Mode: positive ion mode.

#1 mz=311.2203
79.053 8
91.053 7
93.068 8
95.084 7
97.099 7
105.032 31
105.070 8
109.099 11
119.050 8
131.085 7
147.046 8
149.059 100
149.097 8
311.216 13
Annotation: The ion is C18H31O4+. This scan alone may not settle the call. Observed at 5.5 min.
Fragment ions: 149.097: C10H13O+; 149.059: C9H9O2+; 147.046: C9H7O2+; 131.085: C10H11+; 119.050: C8H7O+; 105.070: C8H9+; 105.032: C7H5O+; 95.084: C7H11+; 91.053: C7H7+

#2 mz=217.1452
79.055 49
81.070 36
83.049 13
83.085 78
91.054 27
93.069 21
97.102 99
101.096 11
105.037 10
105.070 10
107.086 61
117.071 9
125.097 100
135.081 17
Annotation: A weak lead: MG 8:0;O, C11H22O5, [M+H-H2O]+. This scan alone may not settle the call. Observed at 4.8 min.
Fragment ions: 135.081: C9H11O+ (loss of C2H10O3); 125.097: C8H13O+ (loss of C3H8O3); 117.071: C9H9+; 107.086: C8H11+; 105.070: C8H9+; 101.096: C6H13O+; 97.102: C7H13+; 93.069: C7H9+; 91.054: C7H7+; 83.085: C6H11+; 83.049: C5H7O+; 81.070: C6H9+; 79.055: C6H7+

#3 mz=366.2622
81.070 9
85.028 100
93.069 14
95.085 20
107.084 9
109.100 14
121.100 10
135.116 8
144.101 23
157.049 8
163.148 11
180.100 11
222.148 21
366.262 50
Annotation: Best ion formula, uncertain: C21H36NO4+. Observed at 5.4 min.
Fragment ions: 366.262: C21H36NO4+ precursor; 222.148: C13H20NO2+; 163.148: C12H19+; 157.049: C7H9O4+; 144.101: C7H14NO2+; 135.116: C10H15+; 121.100: C9H13+; 109.100: C8H13+; 95.085: C7H11+; 93.069: C7H9+; 85.028: C4H5O2+; 81.070: C6H9+

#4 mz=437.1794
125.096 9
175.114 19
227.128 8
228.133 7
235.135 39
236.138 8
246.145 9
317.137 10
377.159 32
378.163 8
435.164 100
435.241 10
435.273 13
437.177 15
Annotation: Likely formula C20H30O9 ([M+Na]+, ion C20H30NaO9+). Observed at 4.8 min.

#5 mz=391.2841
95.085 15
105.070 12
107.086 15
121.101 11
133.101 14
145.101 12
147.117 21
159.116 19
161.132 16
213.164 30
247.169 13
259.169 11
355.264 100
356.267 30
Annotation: Best ion formula, uncertain: C24H39O4+. Likely class: Steroids and steroid derivatives. This scan alone may not settle the call. Observed at 5.2 min.
Fragment ions: 355.264: C24H35O2+ (loss of 2 H2O); 259.169: C17H23O2+; 247.169: C16H23O2+; 213.164: C16H21+; 161.132: C12H17+; 159.116: C12H15+; 147.117: C11H15+; 145.101: C11H13+; 133.101: C10H13+; 121.101: C9H13+; 107.086: C8H11+; 105.070: C8H9+; 95.085: C7H11+
Candidates, with the chance of each: CC(CCC(=O)O)C1CCC2C3CC(=O)C4CC(O)CCC4(C)C3CCC12C as [M+H]+, p=0.13; 3beta,7beta-Dihydroxychol-5-en-24-oic Acid, CC(CCC(=O)O)C1CCC2C3C(O)C=C4CC(O)CCC4(C)C3CCC12C as [M+H]+, p=0.05; Muricholic acid, CC(CCC(=O)O)C1CCC2C3C(O)C(O)C4CC(O)CCC4(C)C3CCC12C as [M+H-H2O]+, p=0.03; 12alpha-hydroxy-3-oxo-5beta-cholan-24-oate, CC(CCC(=O)O)C1CCC2C3CCC4CC(=O)CCC4(C)C3CC(O)C12C as [M+H]+, p=0.03; not listed, p=0.76

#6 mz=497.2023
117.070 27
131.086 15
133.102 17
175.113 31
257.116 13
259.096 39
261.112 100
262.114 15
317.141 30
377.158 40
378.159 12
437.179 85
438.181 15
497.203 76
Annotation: Reads as metal adduct ion. Observed at 4.8 min.

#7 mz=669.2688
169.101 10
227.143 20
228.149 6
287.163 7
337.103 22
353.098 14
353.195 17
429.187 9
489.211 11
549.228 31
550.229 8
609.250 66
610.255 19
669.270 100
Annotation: Best ion formula, uncertain: C30H46NaO15+. This scan alone may not settle the call. Observed at 5.3 min.
Fragment ions: 669.270: C30H46NaO15+ precursor; 609.250: C28H42NaO13+ (loss of C2H4O2); 549.228: C26H38NaO11+; 489.211: C24H34NaO9+; 429.187: C22H30NaO7+

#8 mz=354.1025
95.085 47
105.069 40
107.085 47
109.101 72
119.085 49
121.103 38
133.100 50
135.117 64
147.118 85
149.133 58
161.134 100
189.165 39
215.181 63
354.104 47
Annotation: Small ions: 121.103 C9H13+. Observed at 5.2 min.

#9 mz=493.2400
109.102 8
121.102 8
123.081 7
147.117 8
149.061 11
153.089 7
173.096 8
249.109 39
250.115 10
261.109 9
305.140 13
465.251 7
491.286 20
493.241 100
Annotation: Best ion formula, uncertain: C24H38NaO9+. This scan alone may not settle the call. Observed at 5.3 min.
Fragment ions: 493.241: C24H38NaO9+ precursor; 465.251: C23H38NaO8+ (loss of CO); 261.109: C13H18NaO4+; 249.109: C12H18NaO4+; 153.089: C7H14NaO2+; 149.061: C9H9O2+; 121.102: C9H13+; 109.102: C8H13+

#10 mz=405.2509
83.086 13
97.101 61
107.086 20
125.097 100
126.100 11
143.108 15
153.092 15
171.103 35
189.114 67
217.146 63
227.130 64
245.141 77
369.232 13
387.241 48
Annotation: Best ion formula, uncertain: C20H37O8+. Observed at 4.7 min.
Fragment ions: 387.241: C20H35O7+ (loss of H2O); 369.232: C20H33O6+ (loss of 2 H2O); 245.141: C12H21O5+; 227.130: C12H19O4+; 217.146: C11H21O4+; 189.114: C9H17O4+; 171.103: C9H15O3+; 153.092: C9H13O2+; 143.108: C8H15O2+; 125.097: C8H13O+; 107.086: C8H11+; 97.101: C7H13+; 83.086: C6H11+

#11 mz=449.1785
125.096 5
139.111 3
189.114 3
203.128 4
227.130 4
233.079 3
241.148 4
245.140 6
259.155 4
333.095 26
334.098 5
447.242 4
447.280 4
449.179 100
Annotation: Best ion formula, uncertain: C21H30NaO9+. This scan alone may not settle the call. Observed at 5.1 min.
Fragment ions: 449.179: C21H30NaO9+ precursor; 333.095: C15H18NaO7+; 233.079: C11H14NaO4+; 227.130: C12H19O4+; 203.128: C10H19O4+; 189.114: C9H17O4+; 125.096: C8H13O+

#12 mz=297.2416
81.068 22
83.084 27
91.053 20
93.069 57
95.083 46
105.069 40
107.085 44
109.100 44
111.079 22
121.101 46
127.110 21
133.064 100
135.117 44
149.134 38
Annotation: The ion is C18H33O3+. This scan alone may not settle the call. Observed at 5.5 min.
Fragment ions: 149.134: C11H17+; 135.117: C10H15+; 133.064: C9H9O+; 121.101: C9H13+; 111.079: C7H11O+; 109.100: C8H13+; 107.085: C8H11+; 105.069: C8H9+; 93.069: C7H9+; 91.053: C7H7+; 83.084: C6H11+; 81.068: C6H9+

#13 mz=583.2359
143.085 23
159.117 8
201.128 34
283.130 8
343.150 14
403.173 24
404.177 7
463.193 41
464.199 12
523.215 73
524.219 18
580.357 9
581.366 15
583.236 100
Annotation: Best ion formula, uncertain: C26H40NaO13+. Observed at 5.0 min.
Fragment ions: 583.236: C26H40NaO13+ precursor; 523.215: C24H36NaO11+ (loss of C2H4O2); 403.173: C20H28NaO7+; 343.150: C18H24NaO5+; 283.130: C16H20NaO3+

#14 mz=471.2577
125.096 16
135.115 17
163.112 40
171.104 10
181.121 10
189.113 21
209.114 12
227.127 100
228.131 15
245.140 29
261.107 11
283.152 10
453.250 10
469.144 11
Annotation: Likely formula C24H38O9 ([M+H]+, ion C24H39O9+). Observed at 5.3 min.
Fragment ions: 453.250: C24H37O8+ (loss of H2O); 245.140: C12H21O5+; 227.127: C12H19O4+; 189.113: C9H17O4+; 171.104: C9H15O3+; 163.112: C11H15O+; 125.096: C8H13O+

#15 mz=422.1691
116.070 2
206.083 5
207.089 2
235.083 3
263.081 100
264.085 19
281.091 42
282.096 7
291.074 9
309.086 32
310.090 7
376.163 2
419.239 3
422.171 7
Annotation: Likely formula C23H23N3O5 ([M+H]+, ion C23H24N3O5+). This scan alone may not settle the call. Observed at 5.4 min.
Fragment ions: 422.171: C23H24N3O5+ precursor; 309.086: C17H13N2O4+; 281.091: C16H13N2O3+; 263.081: C16H11N2O2+; 206.083: C11H12NO3+
Candidates for C23H23N3O5 [M+H]+, with the chance of each: CC(C)CC(NC(=O)c1cc2c([nH]c3ccccc32)c(-c2ccc(CO)o2)n1)C(=O)O (in silico), p=0.09; CCC(C)C(NC(=O)c1cc2c([nH]c3ccccc32)c(-c2ccc(CO)o2)n1)C(=O)O (in silico), p=0.07; not listed, p=0.84

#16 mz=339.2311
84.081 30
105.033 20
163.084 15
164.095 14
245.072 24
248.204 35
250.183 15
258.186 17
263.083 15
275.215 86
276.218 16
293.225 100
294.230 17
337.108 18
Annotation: Best ion formula, uncertain: C18H31N2O4+. This scan alone may not settle the call. Observed at 4.6 min.
Fragment ions: 293.225: C17H29N2O2+ (loss of CH2O2); 275.215: C17H27N2O+ (loss of CH2O2 + H2O); 258.186: C17H24NO+ (loss of CH7NO3); 250.183: C15H24NO2+ (loss of C3H7NO2); 248.204: C16H26NO+ (loss of C2H5NO3); 105.033: C7H5O+; 84.081: C5H10N+

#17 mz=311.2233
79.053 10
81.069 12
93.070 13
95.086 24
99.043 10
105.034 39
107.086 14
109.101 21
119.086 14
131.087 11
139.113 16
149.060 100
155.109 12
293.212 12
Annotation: The ion is C18H31O4+. This scan alone may not settle the call. Observed at 4.9 min.
Fragment ions: 293.212: C18H29O3+ (loss of H2O); 155.109: C9H15O2+; 149.060: C9H9O2+; 139.113: C9H15O+; 131.087: C10H11+; 119.086: C9H11+; 109.101: C8H13+; 107.086: C8H11+; 105.034: C7H5O+; 99.043: C5H7O2+; 95.086: C7H11+; 93.070: C7H9+; 81.069: C6H9+; 79.053: C6H7+

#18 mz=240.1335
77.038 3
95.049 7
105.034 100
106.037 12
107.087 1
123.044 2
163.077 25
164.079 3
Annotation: Likely formula C13H18O4 ([M+H]+, ion C13H19O4+). Likely class: Benzene and substituted derivatives. What was isolated is the M+1 isotope of that ion. Observed at 4.7 min.

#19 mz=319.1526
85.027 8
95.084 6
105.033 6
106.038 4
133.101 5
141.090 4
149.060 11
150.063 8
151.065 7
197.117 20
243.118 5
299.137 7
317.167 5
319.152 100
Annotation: Likely formula C16H24O5 ([M+Na]+, ion C16H24NaO5+). Likely class: Benzene and substituted derivatives. This scan alone may not settle the call. Observed at 5.1 min.
Fragment ions: 319.152: C16H24NaO5+ precursor; 149.060: C9H9O2+; 141.090: C6H14NaO2+
Candidates for C16H24O5 [M+Na]+, with the chance of each: 2-[2-(2-propoxyethoxy)ethoxy]ethyl benzoate, CCCOCCOCCOCCOC(=O)c1ccccc1 (in silico), p=0.11; 2-[2-(2-propan-2-yloxyethoxy)ethoxy]ethyl benzoate, CC(C)OCCOCCOCCOC(=O)c1ccccc1, p=0.10; not listed, p=0.79

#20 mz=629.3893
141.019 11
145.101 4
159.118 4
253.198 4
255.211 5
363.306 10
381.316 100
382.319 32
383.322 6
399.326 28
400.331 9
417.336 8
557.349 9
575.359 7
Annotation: The ion is C33H57O11+. This scan alone may not settle the call. Much of the strong signal is not assigned to this ion. Observed at 5.0 min.

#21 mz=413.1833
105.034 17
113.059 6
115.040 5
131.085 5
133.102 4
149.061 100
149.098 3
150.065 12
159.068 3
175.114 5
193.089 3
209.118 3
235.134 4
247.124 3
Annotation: Best ion formula, uncertain: C20H29O9+. Observed at 4.8 min.
Fragment ions: 175.114: C12H15O+; 149.061: C9H9O2+; 133.102: C10H13+; 131.085: C10H11+; 115.040: C5H7O3+; 113.059: C6H9O2+; 105.034: C7H5O+

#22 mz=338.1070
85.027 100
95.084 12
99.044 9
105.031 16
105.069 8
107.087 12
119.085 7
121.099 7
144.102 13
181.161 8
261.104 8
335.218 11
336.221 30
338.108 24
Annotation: Small ions: 107.087 C8H11+. Observed at 5.4 min.

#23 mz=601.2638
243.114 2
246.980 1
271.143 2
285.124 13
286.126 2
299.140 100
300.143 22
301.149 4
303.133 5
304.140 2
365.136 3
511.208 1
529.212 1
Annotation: The ion is C33H37N4O7+. Likely class: Tetrapyrroles and derivatives. This scan alone may not settle the call. Observed at 5.1 min.

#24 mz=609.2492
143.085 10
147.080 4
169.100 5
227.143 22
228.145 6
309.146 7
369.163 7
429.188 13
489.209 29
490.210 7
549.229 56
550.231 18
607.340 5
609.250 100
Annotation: Likely formula C28H42O13 ([M+Na]+, ion C28H42NaO13+). This scan alone may not settle the call. Observed at 5.3 min.
Fragment ions: 609.250: C28H42NaO13+ precursor; 549.229: C26H38NaO11+ (loss of C2H4O2); 429.188: C22H30NaO7+; 309.146: C18H22NaO3+

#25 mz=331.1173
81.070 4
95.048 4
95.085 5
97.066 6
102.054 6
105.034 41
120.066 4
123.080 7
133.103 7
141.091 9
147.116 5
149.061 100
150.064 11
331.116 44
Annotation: Likely formula C16H20O6 ([M+Na]+, ion C16H20NaO6+). Observed at 4.8 min.
Fragment ions: 331.116: C16H20NaO6+ precursor; 149.061: C9H9O2+; 133.103: C10H13+; 105.034: C7H5O+; 97.066: C6H9O+
Candidates for C16H20O6 [M+Na]+, with the chance of each: 2-[2-(2-prop-2-enoyloxyethoxy)ethoxy]ethyl benzoate, C=CC(=O)OCCOCCOCCOC(=O)c1ccccc1, p=0.09; CCOC(=O)CC1(C2(c3ccccc3)OCCO2)OCCO1, p=0.08; not listed, p=0.83

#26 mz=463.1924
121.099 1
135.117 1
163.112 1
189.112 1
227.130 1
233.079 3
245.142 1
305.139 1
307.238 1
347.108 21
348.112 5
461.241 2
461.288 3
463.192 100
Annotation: Best ion formula, uncertain: C22H32NaO9+. This scan alone may not settle the call. Observed at 5.3 min.
Fragment ions: 463.192: C22H32NaO9+ precursor; 347.108: C16H20NaO7+; 245.142: C12H21O5+; 233.079: C11H14NaO4+; 227.130: C12H19O4+; 189.112: C9H17O4+

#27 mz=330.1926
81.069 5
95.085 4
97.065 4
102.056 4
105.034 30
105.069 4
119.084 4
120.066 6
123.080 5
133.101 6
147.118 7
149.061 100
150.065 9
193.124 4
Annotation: [M+NH4]+ of C16H24O6; best candidate, uncertain: 2-[2-[2-(2-methoxyethoxy)ethoxy]ethoxy]ethyl benzoate, COCCOCCOCCOCCOC(=O)c1ccccc1. Observed at 4.8 min.
Fragment ions: 149.061: C9H9O2+; 147.118: C11H15+; 133.101: C10H13+; 123.080: C8H11O+; 105.034: C7H5O+; 95.085: C7H11+; 81.069: C6H9+
Candidates for C16H24O6 [M+NH4]+, with the chance of each: 2-[2-[2-(2-methoxyethoxy)ethoxy]ethoxy]ethyl benzoate, COCCOCCOCCOCCOC(=O)c1ccccc1, p=0.59; not listed, p=0.41

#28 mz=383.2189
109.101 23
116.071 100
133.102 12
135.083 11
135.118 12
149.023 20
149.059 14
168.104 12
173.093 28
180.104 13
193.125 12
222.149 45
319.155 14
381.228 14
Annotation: Likely formula C19H30N2O6 ([M+H]+, ion C19H31N2O6+). Likely class: Carboxylic acids and derivatives. This scan alone may not settle the call. Observed at 4.8 min.
Fragment ions: 319.155: C18H23O5+ (loss of CH8N2O); 222.149: C13H20NO2+; 193.125: C12H17O2+; 180.104: C10H14NO2+; 173.093: C7H13N2O3+; 168.104: C9H14NO2+; 149.059: C9H9O2+; 149.023: C8H5O3+; 135.118: C10H15+; 135.083: C9H11O+; 133.102: C10H13+; 116.071: C5H10NO2+; 109.101: C8H13+

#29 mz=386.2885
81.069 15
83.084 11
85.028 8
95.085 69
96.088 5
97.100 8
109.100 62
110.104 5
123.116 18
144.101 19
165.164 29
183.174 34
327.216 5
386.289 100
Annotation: Likely formula C21H39NO5 ([M+H]+, ion C21H40NO5+). Observed at 5.5 min.
Fragment ions: 386.289: C21H40NO5+ precursor; 327.216: C18H31O5+ (loss of C3H9N); 183.174: C12H23O+; 165.164: C12H21+; 144.101: C7H14NO2+; 123.116: C9H15+; 109.100: C8H13+; 97.100: C7H13+; 95.085: C7H11+; 85.028: C4H5O2+; 83.084: C6H11+; 81.069: C6H9+

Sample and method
Organism or sample type: Homo sapiens
Instrument: maXis
Study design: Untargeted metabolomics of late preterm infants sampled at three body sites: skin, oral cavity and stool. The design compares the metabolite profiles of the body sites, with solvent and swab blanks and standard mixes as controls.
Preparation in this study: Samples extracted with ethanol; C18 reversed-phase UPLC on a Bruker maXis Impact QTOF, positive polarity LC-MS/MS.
Clinical group: healthy late preterm infant
Material: feces
Method: C18 RP-UPLC maXis Impact positive mode
